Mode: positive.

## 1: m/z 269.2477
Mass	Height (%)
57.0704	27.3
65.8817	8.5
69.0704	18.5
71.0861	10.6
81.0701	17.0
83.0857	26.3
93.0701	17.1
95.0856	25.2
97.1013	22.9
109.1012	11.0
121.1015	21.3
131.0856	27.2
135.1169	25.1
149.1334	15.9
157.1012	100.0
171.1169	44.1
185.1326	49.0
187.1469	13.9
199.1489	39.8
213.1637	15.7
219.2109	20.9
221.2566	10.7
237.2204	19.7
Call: Composition C17H33O2+; not identified further. This scan alone may not settle the call. Observed at 517 s.

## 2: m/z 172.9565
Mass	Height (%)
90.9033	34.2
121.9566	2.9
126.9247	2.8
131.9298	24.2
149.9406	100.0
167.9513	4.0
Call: Reads as inorganic or metal-containing ion. Confidence 0.80. Observed at 527 s.

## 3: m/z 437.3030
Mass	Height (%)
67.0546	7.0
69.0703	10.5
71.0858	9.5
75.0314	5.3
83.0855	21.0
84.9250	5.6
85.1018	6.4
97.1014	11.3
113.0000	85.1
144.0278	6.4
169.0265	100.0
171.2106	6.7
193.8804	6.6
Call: C22H46O6P+; most likely C22H45O6P as [M+H]+. No structure assigned. Confidence 0.73. Observed at 550 s.
Peaks: 67.0546 C5H7+; 69.0703 C5H9+; 71.0858 C5H11+; 83.0855 C6H11+; 85.1018 C6H13+; 97.1014 C7H13+; 113.0000 CH6O4P+; 169.0265 C4H10O5P+; 171.2106 C12H27+
Chance of each structure for C22H45O6P [M+H]+: 0.14 CCCCCCCCC=CCCCCCCCCOCC(O)COP(=O)(O)OC (in silico); 0.03 CCCCCCCCCCCCCCCCCC1OCC(COP(=O)(O)OC)O1 (in silico); 0.83 none of these

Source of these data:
Sample origin: Mus musculus
Instrument: Q Exactive
Preparation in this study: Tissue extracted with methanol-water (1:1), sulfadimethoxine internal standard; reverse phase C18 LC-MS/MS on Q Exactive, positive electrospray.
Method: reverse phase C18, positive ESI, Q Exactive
Extract: methanol-water (1:1)
Study: ABX 3D Mouse Plates 1-16
